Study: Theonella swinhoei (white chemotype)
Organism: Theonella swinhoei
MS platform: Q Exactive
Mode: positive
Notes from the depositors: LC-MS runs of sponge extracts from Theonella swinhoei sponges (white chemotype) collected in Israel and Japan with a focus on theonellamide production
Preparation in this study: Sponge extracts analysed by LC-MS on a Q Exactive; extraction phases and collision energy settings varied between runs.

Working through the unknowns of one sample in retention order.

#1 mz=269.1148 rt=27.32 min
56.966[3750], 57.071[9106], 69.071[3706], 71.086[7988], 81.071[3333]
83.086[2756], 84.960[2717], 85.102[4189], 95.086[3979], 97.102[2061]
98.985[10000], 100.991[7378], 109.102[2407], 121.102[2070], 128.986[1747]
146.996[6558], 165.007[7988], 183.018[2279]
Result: By mass alone: 121.102 C9H13+, 109.102 C8H13+, 97.102 C7H13+, 95.086 C7H11+, 85.102 C6H13+, 83.086 C6H11+, 81.071 C6H9+, 71.086 C5H11+, 69.071 C5H9+, 57.071 C4H9+.

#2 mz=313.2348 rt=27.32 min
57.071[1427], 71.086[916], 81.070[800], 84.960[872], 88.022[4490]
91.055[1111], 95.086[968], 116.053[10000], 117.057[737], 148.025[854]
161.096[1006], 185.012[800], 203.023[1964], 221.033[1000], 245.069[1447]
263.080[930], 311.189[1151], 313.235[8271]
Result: By mass alone: 95.086 C7H11+, 91.055 C7H7+, 81.070 C6H9+, 71.086 C5H11+, 57.071 C4H9+.

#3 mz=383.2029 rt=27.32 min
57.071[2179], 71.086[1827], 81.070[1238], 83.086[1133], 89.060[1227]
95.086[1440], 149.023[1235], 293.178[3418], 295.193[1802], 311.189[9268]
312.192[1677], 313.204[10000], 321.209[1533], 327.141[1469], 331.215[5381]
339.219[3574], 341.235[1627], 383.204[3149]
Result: By mass alone: 95.086 C7H11+, 89.060 C4H9O2+, 83.086 C6H11+, 81.070 C6H9+, 71.086 C5H11+.

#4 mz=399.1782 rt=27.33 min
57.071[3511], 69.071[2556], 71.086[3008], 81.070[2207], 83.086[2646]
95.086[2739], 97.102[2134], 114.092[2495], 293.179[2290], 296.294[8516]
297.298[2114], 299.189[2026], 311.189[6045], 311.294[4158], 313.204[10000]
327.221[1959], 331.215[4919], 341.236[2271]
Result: By mass alone: 114.092 C6H12NO+, 97.102 C7H13+, 95.086 C7H11+, 83.086 C6H11+, 81.070 C6H9+, 71.086 C5H11+, 69.071 C5H9+, 57.071 C4H9+.

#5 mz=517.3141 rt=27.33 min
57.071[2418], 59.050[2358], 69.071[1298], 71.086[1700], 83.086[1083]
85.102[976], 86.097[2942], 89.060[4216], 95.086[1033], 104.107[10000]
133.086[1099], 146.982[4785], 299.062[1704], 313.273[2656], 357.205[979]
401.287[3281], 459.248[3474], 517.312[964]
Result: By mass alone: 104.107 C5H14NO+, 95.086 C7H11+, 89.060 C4H9O2+, 86.097 C5H12N+, 85.102 C6H13+, 83.086 C6H11+, 71.086 C5H11+, 69.071 C5H9+, 59.050 C3H7O+, 57.071 C4H9+. Commonly read as 104.107 (choline), 89.060 (polyethylene glycol unit), 86.097 (leucine or isoleucine immonium), though other structures fit.

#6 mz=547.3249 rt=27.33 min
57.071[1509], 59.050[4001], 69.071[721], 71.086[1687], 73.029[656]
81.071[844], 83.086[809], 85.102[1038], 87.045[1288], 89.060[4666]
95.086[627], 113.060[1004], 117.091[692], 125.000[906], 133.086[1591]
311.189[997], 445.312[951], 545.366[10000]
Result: By mass alone: 133.086 C6H13O3+, 113.060 C6H9O2+, 95.086 C7H11+, 89.060 C4H9O2+, 87.045 C4H7O2+, 85.102 C6H13+, 83.086 C6H11+, 81.071 C6H9+, 73.029 C3H5O2+, 71.086 C5H11+, 69.071 C5H9+, 59.050 C3H7O+, 57.071 C4H9+. Commonly read as 133.086 (polyethylene glycol unit), 89.060 (polyethylene glycol unit), though other structures fit.

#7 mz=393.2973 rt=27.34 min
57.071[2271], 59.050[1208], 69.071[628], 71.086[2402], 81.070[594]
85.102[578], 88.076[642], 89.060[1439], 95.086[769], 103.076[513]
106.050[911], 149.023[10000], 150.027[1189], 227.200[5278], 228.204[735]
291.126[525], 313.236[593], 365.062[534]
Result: By mass alone: 106.050 C3H8NO3+, 103.076 C5H11O2+, 95.086 C7H11+, 89.060 C4H9O2+, 88.076 C4H10NO+, 85.102 C6H13+, 81.070 C6H9+, 71.086 C5H11+, 69.071 C5H9+, 59.050 C3H7O+, 57.071 C4H9+.

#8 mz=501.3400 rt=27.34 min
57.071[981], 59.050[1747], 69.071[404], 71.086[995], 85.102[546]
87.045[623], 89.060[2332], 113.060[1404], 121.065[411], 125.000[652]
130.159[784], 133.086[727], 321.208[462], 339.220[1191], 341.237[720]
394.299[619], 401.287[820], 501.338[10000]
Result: By mass alone: 130.159 C8H20N+, 121.065 C8H9O+, 113.060 C6H9O2+, 89.060 C4H9O2+, 87.045 C4H7O2+, 85.102 C6H13+, 71.086 C5H11+, 69.071 C5H9+, 59.050 C3H7O+, 57.071 C4H9+. Commonly read as 89.060 (polyethylene glycol unit), though other structures fit.

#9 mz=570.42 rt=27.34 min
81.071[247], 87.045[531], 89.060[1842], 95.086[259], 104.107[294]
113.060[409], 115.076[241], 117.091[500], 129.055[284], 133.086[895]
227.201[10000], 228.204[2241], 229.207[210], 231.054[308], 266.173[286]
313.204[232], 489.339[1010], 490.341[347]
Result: By mass alone: 133.086 C6H13O3+, 117.091 C6H13O2+, 89.060 C4H9O2+, 87.045 C4H7O2+. Commonly read as 89.060 (polyethylene glycol unit), though other structures fit.

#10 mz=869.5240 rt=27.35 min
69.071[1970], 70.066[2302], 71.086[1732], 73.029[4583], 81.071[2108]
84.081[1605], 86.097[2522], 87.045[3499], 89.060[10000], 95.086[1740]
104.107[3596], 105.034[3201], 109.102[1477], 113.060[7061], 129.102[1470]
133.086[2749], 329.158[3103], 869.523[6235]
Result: By mass alone: 133.086 C6H13O3+, 113.060 C6H9O2+, 109.102 C8H13+, 104.107 C5H14NO+, 95.086 C7H11+, 89.060 C4H9O2+, 87.045 C4H7O2+, 86.097 C5H12N+, 84.081 C5H10N+, 81.071 C6H9+, 73.029 C3H5O2+, 71.086 C5H11+, 70.066 C4H8N+, 69.071 C5H9+. Commonly read as 133.086 (polyethylene glycol unit), 104.107 (choline), 89.060 (polyethylene glycol unit), though other structures fit.

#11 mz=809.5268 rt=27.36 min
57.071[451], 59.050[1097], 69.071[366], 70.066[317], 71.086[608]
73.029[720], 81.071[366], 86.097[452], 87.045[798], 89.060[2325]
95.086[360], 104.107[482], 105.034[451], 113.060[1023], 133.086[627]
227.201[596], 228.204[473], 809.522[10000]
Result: By mass alone: 133.086 C6H13O3+, 113.060 C6H9O2+, 104.107 C5H14NO+, 95.086 C7H11+, 89.060 C4H9O2+, 87.045 C4H7O2+, 86.097 C5H12N+, 81.071 C6H9+, 73.029 C3H5O2+, 71.086 C5H11+, 70.066 C4H8N+, 69.071 C5H9+, 59.050 C3H7O+, 57.071 C4H9+. Commonly read as 133.086 (polyethylene glycol unit), 104.107 (choline), 89.060 (polyethylene glycol unit), though other structures fit.

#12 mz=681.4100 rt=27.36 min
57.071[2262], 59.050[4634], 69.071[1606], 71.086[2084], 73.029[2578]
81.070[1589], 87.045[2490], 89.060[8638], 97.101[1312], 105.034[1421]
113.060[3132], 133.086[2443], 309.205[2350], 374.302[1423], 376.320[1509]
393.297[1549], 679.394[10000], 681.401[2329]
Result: By mass alone: 133.086 C6H13O3+, 113.060 C6H9O2+, 97.101 C7H13+, 89.060 C4H9O2+, 87.045 C4H7O2+, 81.070 C6H9+, 73.029 C3H5O2+, 71.086 C5H11+, 69.071 C5H9+, 59.050 C3H7O+, 57.071 C4H9+. Commonly read as 133.086 (polyethylene glycol unit), 89.060 (polyethylene glycol unit), though other structures fit.

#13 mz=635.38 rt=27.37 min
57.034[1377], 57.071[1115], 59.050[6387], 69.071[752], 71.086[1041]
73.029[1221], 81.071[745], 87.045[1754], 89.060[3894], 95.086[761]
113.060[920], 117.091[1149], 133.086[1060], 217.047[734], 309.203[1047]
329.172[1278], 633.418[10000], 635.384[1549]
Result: By mass alone: 133.086 C6H13O3+, 117.091 C6H13O2+, 113.060 C6H9O2+, 95.086 C7H11+, 89.060 C4H9O2+, 87.045 C4H7O2+, 81.071 C6H9+, 73.029 C3H5O2+, 71.086 C5H11+, 69.071 C5H9+, 59.050 C3H7O+, 57.071 C4H9+, 57.034 C3H5O+. Commonly read as 89.060 (polyethylene glycol unit), though other structures fit.

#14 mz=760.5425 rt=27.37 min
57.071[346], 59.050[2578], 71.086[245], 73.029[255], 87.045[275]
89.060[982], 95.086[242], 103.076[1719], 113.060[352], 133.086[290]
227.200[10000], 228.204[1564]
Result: By mass alone: 103.076 C5H11O2+, 89.060 C4H9O2+, 59.050 C3H7O+.

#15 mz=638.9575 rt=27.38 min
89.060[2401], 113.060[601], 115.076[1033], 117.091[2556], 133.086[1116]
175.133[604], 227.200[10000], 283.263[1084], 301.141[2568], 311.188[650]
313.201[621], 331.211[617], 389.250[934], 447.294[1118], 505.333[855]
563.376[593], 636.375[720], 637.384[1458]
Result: By mass alone: 117.091 C6H13O2+, 115.076 C6H11O2+, 113.060 C6H9O2+, 89.060 C4H9O2+. Commonly read as 89.060 (polyethylene glycol unit), though other structures fit.

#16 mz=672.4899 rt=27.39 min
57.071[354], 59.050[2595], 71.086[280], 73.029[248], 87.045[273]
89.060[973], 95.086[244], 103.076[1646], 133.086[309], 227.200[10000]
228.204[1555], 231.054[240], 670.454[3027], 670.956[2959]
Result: By mass alone: 103.076 C5H11O2+, 89.060 C4H9O2+, 59.050 C3H7O+.

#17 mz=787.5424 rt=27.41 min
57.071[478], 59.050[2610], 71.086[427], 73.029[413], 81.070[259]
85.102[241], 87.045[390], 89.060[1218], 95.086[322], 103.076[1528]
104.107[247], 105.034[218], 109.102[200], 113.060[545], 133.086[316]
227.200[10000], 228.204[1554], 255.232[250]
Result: By mass alone: 113.060 C6H9O2+, 103.076 C5H11O2+, 89.060 C4H9O2+, 59.050 C3H7O+.

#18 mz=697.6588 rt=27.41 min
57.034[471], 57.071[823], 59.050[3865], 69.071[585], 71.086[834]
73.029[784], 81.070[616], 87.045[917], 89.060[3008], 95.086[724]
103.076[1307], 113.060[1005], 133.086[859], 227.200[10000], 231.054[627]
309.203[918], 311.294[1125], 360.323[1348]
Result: By mass alone: 133.086 C6H13O3+, 113.060 C6H9O2+, 103.076 C5H11O2+, 95.086 C7H11+, 89.060 C4H9O2+, 87.045 C4H7O2+, 81.070 C6H9+, 73.029 C3H5O2+, 71.086 C5H11+, 69.071 C5H9+, 59.050 C3H7O+, 57.071 C4H9+. Commonly read as 89.060 (polyethylene glycol unit), though other structures fit.

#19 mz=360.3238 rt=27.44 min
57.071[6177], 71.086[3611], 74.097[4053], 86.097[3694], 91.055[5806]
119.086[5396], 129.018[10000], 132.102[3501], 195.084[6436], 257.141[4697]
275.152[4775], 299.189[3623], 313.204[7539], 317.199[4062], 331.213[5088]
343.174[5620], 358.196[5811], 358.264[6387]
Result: By mass alone: 119.086 C9H11+, 91.055 C7H7+, 86.097 C5H12N+, 74.097 C4H12N+, 71.086 C5H11+, 57.071 C4H9+. Commonly read as 91.055 (benzyl or tropylium), 86.097 (leucine or isoleucine immonium), though other structures fit.

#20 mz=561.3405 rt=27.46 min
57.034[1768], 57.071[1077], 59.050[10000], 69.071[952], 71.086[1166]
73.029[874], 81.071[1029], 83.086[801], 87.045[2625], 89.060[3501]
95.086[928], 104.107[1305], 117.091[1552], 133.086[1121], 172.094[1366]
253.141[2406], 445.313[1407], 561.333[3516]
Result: By mass alone: 133.086 C6H13O3+, 104.107 C5H14NO+, 95.086 C7H11+, 89.060 C4H9O2+, 87.045 C4H7O2+, 83.086 C6H11+, 81.071 C6H9+, 59.050 C3H7O+, 57.034 C3H5O+. Commonly read as 89.060 (polyethylene glycol unit), though other structures fit.

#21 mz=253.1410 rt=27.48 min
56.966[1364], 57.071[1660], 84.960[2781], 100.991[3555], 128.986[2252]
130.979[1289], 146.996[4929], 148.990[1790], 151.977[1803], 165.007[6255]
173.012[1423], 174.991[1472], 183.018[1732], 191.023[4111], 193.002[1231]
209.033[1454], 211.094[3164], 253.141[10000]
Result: By mass alone: 57.071 C4H9+.

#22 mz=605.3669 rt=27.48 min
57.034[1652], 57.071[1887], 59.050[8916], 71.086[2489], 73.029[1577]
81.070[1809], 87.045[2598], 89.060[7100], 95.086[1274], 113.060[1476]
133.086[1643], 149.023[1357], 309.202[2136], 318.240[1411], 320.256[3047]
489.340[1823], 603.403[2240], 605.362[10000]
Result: By mass alone: 113.060 C6H9O2+, 95.086 C7H11+, 89.060 C4H9O2+, 87.045 C4H7O2+, 81.070 C6H9+, 73.029 C3H5O2+, 71.086 C5H11+, 59.050 C3H7O+, 57.071 C4H9+, 57.034 C3H5O+. Commonly read as 89.060 (polyethylene glycol unit), though other structures fit.

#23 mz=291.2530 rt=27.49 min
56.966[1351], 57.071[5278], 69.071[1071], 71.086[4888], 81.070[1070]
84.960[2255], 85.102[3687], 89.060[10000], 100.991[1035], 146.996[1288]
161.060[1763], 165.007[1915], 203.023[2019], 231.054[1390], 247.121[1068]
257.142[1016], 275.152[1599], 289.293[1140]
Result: By mass alone: 89.060 C4H9O2+, 85.102 C6H13+, 81.070 C6H9+, 71.086 C5H11+, 69.071 C5H9+, 57.071 C4H9+. Commonly read as 89.060 (polyethylene glycol unit), though other structures fit.

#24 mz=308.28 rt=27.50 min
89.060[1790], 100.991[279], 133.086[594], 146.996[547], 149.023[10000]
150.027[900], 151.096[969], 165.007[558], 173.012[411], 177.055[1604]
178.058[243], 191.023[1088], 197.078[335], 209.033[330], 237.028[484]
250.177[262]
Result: By mass alone: 89.060 C4H9O2+. Commonly read as 89.060 (polyethylene glycol unit), though other structures fit.

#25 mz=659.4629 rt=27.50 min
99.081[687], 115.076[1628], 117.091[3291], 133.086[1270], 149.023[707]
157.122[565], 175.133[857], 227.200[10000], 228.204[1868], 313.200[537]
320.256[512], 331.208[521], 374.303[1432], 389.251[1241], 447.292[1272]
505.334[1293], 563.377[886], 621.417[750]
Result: By mass alone: 117.091 C6H13O2+, 115.076 C6H11O2+, 99.081 C6H11O+.
